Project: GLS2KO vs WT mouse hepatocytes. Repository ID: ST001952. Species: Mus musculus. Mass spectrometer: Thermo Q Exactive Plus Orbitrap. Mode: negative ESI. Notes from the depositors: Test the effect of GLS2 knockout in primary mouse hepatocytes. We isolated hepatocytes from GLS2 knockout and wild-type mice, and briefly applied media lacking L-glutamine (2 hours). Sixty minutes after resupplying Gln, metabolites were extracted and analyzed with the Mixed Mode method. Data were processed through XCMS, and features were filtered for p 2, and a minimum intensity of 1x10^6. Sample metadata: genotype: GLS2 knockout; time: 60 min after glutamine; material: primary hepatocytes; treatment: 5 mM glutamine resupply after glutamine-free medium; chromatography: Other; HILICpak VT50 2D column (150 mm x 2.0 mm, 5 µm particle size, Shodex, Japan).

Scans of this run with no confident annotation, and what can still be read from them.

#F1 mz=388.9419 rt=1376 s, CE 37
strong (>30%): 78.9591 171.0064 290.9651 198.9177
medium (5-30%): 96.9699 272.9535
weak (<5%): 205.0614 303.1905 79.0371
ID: Likely inorganic or metal-containing ion.

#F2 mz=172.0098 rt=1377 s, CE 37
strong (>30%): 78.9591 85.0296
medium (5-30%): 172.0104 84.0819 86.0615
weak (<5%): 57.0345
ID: Likely formula C3H9O6P ([M-H]-, ion C3H8O6P-). What was isolated is the M+1 isotope of that ion. The spectrum may be mixed.

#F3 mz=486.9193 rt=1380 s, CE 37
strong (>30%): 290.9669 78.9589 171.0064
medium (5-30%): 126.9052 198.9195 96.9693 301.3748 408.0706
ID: Likely inorganic or metal-containing ion.

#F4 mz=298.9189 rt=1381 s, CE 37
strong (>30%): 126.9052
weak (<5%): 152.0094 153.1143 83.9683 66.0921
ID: Likely inorganic or metal-containing ion.

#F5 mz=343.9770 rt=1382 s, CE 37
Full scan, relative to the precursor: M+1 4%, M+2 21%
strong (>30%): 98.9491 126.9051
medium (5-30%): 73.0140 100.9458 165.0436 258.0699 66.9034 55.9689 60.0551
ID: Likely inorganic or metal-containing ion.

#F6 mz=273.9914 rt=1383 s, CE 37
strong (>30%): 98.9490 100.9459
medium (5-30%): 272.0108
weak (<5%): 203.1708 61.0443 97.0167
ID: Likely inorganic or metal-containing ion.

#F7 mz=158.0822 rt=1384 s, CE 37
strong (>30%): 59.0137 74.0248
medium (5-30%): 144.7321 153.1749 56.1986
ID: Likely formula C7H13NO3 ([M-H]-, ion C7H12NO3-).
Peak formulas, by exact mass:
  59.0137 C2H3O2- (C5H9NO lost)
  74.0248 C2H4NO2- (C5H8O lost)

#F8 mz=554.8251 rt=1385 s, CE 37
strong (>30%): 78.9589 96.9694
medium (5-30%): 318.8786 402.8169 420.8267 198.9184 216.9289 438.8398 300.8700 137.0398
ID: Likely inorganic or metal-containing ion.

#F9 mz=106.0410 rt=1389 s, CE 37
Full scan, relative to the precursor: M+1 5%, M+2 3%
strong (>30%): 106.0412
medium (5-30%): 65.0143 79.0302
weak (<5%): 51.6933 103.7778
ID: Likely formula C5H5N3 ([M-H]-, ion C5H4N3-).
Peak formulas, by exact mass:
  65.0143 C3HN2- (C2H3N lost)
  79.0302 C4H3N2- (HCN lost)
  106.0412 precursor

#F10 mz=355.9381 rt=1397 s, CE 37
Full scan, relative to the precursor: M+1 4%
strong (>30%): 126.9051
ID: Likely inorganic or metal-containing ion.

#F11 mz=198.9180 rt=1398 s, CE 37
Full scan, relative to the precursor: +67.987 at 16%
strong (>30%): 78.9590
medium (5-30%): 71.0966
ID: Likely inorganic or metal-containing ion.

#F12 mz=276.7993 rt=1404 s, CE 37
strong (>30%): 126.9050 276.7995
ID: Likely inorganic or metal-containing ion.

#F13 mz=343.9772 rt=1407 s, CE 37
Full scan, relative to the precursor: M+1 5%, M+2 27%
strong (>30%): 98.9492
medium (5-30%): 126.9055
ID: Likely inorganic or metal-containing ion.

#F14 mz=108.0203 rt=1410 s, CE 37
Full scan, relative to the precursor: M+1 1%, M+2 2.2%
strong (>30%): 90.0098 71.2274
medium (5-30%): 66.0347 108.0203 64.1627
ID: Likely formula C4H3N3O ([M-H]-, ion C4H2N3O-).
Ranked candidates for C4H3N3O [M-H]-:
  2-[amino(hydroxy)methylidene]propanedinitrile, N#CC(C#N)=C(N)O: 20%
  N#CCC(C#N)=NO (in silico): 11%
  2-[(hydroxyamino)methylidene]propanedinitrile, N#CC(C#N)=CNO: 7%
  none of these: 62%
Peak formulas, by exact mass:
  90.0098 C4N3- (H2O lost)
  108.0203 precursor

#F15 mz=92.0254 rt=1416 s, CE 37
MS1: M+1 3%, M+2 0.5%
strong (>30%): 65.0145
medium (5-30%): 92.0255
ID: Likely formula C4H3N3 ([M-H]-, ion C4H2N3-). Likely class: Organonitrogen compounds.
Ranked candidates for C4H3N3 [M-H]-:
  2-(aminomethylidene)propanedinitrile, N#CC(C#N)=CN: 29%
  2-aminobut-2-enedinitrile, N#CC=C(N)C#N: 5%
  1H-pyrazole-4-carbonitrile, N#Cc1cn[nH]c1: 4%
  none of these: 62%
Peak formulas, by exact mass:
  65.0145 C3HN2- (HCN lost)
  92.0255 precursor

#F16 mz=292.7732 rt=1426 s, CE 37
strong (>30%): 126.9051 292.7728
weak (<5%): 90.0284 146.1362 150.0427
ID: Likely inorganic or metal-containing ion.

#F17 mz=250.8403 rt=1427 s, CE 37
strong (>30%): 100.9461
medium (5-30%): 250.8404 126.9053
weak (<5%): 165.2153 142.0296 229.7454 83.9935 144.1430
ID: Likely inorganic or metal-containing ion.

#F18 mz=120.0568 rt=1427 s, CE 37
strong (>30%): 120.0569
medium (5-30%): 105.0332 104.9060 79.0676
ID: Likely formula C6H7N3 ([M-H]-, ion C6H6N3-).

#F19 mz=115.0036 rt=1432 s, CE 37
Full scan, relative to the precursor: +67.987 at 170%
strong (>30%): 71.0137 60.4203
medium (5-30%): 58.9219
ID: Likely Malic acid, O=C(O)CC(O)C(=O)O (C4H6O5, [M-H-H2O]-). This ion alone may not settle the call.
Peak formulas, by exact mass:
  71.0137 C3H3O2- (CO2 lost)

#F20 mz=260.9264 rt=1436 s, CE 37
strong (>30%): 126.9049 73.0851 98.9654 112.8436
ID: Likely inorganic or metal-containing ion.

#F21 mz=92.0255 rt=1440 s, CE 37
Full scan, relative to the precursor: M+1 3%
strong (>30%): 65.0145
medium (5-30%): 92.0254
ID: Likely formula C4H3N3 ([M-H]-, ion C4H2N3-). Likely class: Organonitrogen compounds.
Ranked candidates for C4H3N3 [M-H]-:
  2-(aminomethylidene)propanedinitrile, N#CC(C#N)=CN: 29%
  2-aminobut-2-enedinitrile, N#CC=C(N)C#N: 5%
  1H-pyrazole-4-carbonitrile, N#Cc1cn[nH]c1: 4%
  none of these: 62%
Peak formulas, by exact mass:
  65.0145 C3HN2- (HCN lost)
  92.0254 precursor

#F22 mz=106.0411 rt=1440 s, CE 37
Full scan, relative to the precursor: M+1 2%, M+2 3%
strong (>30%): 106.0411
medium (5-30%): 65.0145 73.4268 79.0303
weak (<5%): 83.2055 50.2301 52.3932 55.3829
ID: Likely formula C5H5N3 ([M-H]-, ion C5H4N3-).
Peak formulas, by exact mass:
  65.0145 C3HN2- (C2H3N lost)
  79.0303 C4H3N2- (HCN lost)
  106.0411 precursor

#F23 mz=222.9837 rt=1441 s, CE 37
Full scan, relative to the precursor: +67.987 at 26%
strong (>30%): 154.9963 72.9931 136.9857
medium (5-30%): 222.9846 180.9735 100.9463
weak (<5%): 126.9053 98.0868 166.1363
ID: Losses from the precursor: C2H2O to 180.9735.

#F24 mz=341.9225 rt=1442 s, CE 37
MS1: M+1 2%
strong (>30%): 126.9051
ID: Likely inorganic or metal-containing ion.

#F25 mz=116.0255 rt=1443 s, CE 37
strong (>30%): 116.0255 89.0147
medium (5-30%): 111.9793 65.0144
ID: Likely formula C6H3N3 ([M-H]-, ion C6H2N3-). The spectrum may be mixed.
